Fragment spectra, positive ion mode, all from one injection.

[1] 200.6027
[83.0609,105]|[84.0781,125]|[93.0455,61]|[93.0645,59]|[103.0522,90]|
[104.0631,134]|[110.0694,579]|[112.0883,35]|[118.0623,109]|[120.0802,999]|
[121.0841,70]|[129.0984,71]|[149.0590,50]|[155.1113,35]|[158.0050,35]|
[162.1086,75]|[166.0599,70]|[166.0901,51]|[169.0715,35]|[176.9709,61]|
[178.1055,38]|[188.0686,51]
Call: No annotation. Retention time: 0.8 min.

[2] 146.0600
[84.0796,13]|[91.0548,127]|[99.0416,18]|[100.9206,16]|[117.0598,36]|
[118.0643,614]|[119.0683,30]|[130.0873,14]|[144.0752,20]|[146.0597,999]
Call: The ion is C9H8NO+. A better scan would help confirm this. Retention time: 0.9 min.
Peak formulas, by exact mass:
91.0548 = C7H7+
118.0643 = C8H8N+
146.0597 = C9H8NO+ precursor

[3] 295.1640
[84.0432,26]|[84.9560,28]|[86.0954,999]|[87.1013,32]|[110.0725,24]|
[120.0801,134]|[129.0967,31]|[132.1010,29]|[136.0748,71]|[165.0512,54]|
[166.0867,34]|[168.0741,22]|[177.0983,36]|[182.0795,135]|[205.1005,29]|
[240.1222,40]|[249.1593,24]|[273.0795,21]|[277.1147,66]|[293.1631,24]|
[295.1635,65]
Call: [M+H]+ of C15H22N2O4; a weak lead is H-Leu-Tyr-OH, CC(C)CC(N)C(=O)NC(Cc1ccc(O)cc1)C(=O)O or something close to it. Class: Carboxylic acids and derivatives. Retention time: 0.9 min.
Possible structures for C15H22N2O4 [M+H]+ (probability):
H-Leu-Tyr-OH, CC(C)CC(N)C(=O)NC(Cc1ccc(O)cc1)C(=O)O, p=53%
Ile-Tyr, CCC(C)C(N)C(=O)NC(Cc1ccc(O)cc1)C(=O)O, p=11%
other, p=36%
Peak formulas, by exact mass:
86.0954 = C5H12N+
136.0748 = C8H10NO+
182.0795 = C9H12NO3+
240.1222 = C12H18NO4+
295.1635 = C15H23N2O4+ precursor

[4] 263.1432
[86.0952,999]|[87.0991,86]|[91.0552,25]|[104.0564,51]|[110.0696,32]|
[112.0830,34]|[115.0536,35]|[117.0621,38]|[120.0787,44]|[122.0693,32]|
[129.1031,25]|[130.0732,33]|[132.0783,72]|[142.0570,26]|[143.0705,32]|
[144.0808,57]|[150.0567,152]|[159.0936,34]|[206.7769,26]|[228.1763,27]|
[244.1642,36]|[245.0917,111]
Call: [M+H]+ of C11H22N2O3S; a weak lead is H-Ile-Met-OH, CCC(C)C(N)C(=O)NC(CCSC)C(=O)O or something close to it. Class: Carboxylic acids and derivatives. A better scan would help confirm this. Retention time: 0.9 min.
Possible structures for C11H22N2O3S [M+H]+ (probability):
H-Ile-Met-OH, CCC(C)C(N)C(=O)NC(CCSC)C(=O)O, p=7%
Leu-met, CSCCC(NC(=O)C(N)CC(C)C)C(=O)O, p=6%
other, p=87%
Peak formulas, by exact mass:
86.0952 = C5H12N+
144.0808 = C10H10N+

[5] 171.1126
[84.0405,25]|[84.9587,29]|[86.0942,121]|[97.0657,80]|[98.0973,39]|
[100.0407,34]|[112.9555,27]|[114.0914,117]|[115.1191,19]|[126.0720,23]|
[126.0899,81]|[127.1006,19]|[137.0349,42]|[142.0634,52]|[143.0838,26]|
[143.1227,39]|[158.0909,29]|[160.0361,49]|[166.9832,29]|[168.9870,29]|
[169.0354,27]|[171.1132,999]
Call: Ion C8H15N2O2+, likely [M+H]+ of C8H14N2O2; structure open. Retention time: 0.9 min.

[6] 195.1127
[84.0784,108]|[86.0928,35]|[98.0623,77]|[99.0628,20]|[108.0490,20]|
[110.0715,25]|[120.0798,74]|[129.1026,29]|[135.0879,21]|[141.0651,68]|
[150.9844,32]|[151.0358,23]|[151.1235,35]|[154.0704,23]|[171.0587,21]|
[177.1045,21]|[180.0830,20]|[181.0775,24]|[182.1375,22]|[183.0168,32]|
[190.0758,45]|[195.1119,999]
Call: Tentative composition C10H15N2O2+. Retention time: 0.9 min.

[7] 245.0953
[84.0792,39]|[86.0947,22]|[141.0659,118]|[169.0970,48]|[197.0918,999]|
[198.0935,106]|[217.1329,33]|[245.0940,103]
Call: [M+H]+ of C10H16N2O3S; a weak lead is CSCCC1NC(=O)C2CC(O)CN2C1=O or something close to it. Class: Carboxylic acids and derivatives. Retention time: 1.0 min.
Possible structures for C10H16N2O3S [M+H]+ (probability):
CSCCC1NC(=O)C2CC(O)CN2C1=O, p=62%
other, p=38%
Peak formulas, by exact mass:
141.0659 = C6H9N2O2+
169.0970 = C8H13N2O2+
197.0918 = C9H13N2O3+
245.0940 = C10H17N2O3S+ precursor

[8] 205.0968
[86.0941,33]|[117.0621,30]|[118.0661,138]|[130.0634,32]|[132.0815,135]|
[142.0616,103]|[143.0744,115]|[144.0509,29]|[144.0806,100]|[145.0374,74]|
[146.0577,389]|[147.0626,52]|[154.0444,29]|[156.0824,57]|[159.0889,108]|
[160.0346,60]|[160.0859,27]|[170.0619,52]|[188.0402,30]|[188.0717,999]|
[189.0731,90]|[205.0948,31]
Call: The ion is C11H13N2O2+. A better scan would help confirm this. Retention time: 1.0 min.

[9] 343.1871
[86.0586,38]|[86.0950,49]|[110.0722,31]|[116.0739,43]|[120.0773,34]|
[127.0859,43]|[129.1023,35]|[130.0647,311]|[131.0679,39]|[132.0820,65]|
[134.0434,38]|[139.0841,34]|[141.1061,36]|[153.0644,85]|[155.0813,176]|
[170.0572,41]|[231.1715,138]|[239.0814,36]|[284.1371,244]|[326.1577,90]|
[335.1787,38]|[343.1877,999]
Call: Tentative composition C17H23N6O2+. Retention time: 1.0 min.
Possible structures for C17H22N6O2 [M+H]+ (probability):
NC(N)=NCCCC1NC(=O)C(Cc2c[nH]c3ccccc23)NC1=O, p=14%
other, p=86%
Peak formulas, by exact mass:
127.0859 = C6H11N2O+
129.1023 = C6H13N2O+
130.0647 = C9H8N+
139.0841 = C5H9N5+•
153.0644 = C7H9N2O2+
155.0813 = C7H11N2O2+
170.0572 = C9H6N4+•
231.1715 = C14H21N3+•
239.0814 = C14H11N2O2+
284.1371 = C14H16N6O+•
343.1877 = C17H23N6O2+ precursor

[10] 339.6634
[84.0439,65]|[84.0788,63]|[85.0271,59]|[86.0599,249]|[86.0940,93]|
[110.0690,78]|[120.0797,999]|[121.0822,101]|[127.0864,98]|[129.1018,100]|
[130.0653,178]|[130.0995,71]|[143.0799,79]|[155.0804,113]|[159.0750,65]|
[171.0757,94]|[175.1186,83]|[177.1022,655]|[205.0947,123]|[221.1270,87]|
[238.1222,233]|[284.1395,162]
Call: Fragments with one fitting formula: 129.1018 C6H13N2O+, 127.0864 C6H11N2O+, 86.0599 C4H8NO+, 84.0439 C4H6NO+. Retention time: 1.0 min.

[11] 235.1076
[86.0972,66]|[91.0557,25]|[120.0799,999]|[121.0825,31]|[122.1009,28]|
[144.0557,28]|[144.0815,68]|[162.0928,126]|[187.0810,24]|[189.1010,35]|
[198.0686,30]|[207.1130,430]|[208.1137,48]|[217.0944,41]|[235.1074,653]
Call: [M+H]+ of C12H14N2O3; a weak lead is CYCLO(-PHE-SER), O=C1NC(Cc2ccccc2)C(=O)NC1CO or something close to it. Class: Carboxylic acids and derivatives. A better scan would help confirm this. Retention time: 1.0 min.
Possible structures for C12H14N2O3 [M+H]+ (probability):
CYCLO(-PHE-SER), O=C1NC(Cc2ccccc2)C(=O)NC1CO, p=69%
other, p=31%

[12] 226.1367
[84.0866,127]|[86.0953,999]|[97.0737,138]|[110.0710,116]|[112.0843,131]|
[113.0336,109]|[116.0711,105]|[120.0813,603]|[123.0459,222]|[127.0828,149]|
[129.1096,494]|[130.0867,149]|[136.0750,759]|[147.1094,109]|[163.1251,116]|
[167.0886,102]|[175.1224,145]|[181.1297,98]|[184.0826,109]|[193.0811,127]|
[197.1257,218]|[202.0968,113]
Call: Fragments with one fitting formula: 110.0710 C5H8N3+. Retention time: 1.0 min.

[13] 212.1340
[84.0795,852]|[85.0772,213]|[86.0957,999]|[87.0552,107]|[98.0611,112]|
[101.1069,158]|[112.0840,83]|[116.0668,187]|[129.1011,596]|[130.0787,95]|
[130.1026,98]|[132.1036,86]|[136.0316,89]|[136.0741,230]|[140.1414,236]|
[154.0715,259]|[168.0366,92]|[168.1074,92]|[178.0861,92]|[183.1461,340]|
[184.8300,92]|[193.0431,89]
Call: No annotation. Retention time: 1.1 min.

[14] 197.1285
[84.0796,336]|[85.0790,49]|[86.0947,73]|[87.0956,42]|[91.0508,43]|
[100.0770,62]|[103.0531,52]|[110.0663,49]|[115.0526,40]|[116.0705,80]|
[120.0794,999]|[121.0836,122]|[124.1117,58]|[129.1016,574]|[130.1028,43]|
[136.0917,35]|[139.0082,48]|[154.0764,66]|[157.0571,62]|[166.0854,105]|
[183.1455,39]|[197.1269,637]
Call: The ion is C10H17N2O2+. A better scan would help confirm this. Retention time: 1.1 min.
Peak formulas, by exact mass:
84.0796 = C5H10N+
91.0508 = C2H7N2O2+
103.0531 = C8H7+
116.0705 = C5H10NO2+
124.1117 = C8H14N+
129.1016 = C6H13N2O+
166.0854 = C9H12NO2+
197.1269 = C10H17N2O2+ precursor

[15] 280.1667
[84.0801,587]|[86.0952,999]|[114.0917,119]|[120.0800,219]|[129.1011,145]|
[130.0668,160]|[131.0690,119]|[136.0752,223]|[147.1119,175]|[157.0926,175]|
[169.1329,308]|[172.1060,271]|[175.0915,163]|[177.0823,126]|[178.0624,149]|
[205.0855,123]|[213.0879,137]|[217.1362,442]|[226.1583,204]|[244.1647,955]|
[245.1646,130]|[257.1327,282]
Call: Fragments with one fitting formula: 169.1329 C9H17N2O+, 147.1119 C6H15N2O2+, 136.0752 C8H10NO+, 84.0801 C5H10N+. Often a marker: 136.0752 (tyrosine immonium), 84.0801 (lysine or pipecolate immonium); isomers are possible. Retention time: 1.1 min.

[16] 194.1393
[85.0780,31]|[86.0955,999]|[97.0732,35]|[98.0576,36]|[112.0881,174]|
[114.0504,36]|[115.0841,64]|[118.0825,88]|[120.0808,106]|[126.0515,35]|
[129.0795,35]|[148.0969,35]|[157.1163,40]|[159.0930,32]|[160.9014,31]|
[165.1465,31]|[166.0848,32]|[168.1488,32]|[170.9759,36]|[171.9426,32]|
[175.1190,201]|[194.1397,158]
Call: Ion C8H20NO4+, likely [M+H]+ of C8H19NO4; structure open. A better scan would help confirm this. Retention time: 1.1 min.
Peak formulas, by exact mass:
86.0955 = C5H12N+
194.1397 = C8H20NO4+ precursor

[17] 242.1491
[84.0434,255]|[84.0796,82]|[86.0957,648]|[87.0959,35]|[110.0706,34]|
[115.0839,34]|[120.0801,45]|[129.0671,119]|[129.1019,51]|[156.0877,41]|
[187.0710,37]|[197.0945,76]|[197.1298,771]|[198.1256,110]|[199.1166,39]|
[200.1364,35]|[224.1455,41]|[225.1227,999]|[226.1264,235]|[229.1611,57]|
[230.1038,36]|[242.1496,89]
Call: Ion C11H20N3O3+, likely [M+H]+ of C11H19N3O3; structure open. A better scan would help confirm this. Retention time: 1.1 min.
Peak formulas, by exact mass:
84.0434 = C4H6NO+
84.0796 = C5H10N+
86.0957 = C5H12N+
129.1019 = C6H13N2O+
225.1227 = C11H17N2O3+
242.1496 = C11H20N3O3+ precursor

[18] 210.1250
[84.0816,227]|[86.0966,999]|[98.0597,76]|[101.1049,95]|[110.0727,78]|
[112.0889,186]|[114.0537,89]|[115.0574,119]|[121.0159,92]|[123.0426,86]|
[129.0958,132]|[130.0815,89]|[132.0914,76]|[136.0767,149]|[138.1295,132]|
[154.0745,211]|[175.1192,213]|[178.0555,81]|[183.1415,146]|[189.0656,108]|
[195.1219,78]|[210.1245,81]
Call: Formula candidates: C8H21NO3P+ 0.10. Fragments with one fitting formula: 98.0597 C5H8NO+, 86.0966 C5H12N+. Often a marker: 86.0966 (leucine or isoleucine immonium); isomers are possible. Retention time: 1.1 min.

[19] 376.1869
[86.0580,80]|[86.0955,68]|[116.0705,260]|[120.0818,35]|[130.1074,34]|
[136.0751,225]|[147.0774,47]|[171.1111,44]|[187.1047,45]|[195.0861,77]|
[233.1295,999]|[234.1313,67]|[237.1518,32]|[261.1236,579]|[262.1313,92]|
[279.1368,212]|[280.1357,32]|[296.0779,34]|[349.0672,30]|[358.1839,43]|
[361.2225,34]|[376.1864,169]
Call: The ion is C19H26N3O5+. A better scan would help confirm this. Retention time: 1.2 min.

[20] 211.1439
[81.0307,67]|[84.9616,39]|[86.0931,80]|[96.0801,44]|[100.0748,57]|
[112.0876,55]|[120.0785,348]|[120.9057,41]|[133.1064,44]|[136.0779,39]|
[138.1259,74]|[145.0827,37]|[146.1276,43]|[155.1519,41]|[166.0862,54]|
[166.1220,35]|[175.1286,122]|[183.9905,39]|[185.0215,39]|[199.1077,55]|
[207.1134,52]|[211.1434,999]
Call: Tentative composition C11H19N2O2+. Retention time: 1.2 min.

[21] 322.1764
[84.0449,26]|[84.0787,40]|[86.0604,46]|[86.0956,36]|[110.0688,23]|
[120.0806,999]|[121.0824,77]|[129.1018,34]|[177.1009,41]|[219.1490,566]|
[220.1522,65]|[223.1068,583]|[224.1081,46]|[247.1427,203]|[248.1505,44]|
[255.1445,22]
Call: Likely Val-Phe-Gly, CC(C)C(N)C(=O)NC(Cc1ccccc1)C(=O)NCC(=O)O or a close isomer (C16H23N3O4, [M+H]+). Class: Polypeptides. Retention time: 1.2 min.
Possible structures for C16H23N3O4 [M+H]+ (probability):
Val-Phe-Gly, CC(C)C(N)C(=O)NC(Cc1ccccc1)C(=O)NCC(=O)O, p=78%
other, p=22%
Peak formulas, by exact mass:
86.0604 = C4H8NO+
177.1009 = C10H13N2O+
219.1490 = C13H19N2O+
223.1068 = C11H15N2O3+
247.1427 = C14H19N2O2+

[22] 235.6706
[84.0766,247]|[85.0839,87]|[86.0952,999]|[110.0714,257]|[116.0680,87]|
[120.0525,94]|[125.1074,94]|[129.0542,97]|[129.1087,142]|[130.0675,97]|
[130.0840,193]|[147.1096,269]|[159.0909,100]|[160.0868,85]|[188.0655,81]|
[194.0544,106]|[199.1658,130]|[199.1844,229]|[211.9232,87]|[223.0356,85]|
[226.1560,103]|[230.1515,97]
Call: No annotation. Retention time: 1.2 min.

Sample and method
Mass spectrometer: maXis
Method: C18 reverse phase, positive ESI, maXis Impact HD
Run type: blank
Dataset: HMP cultures full set
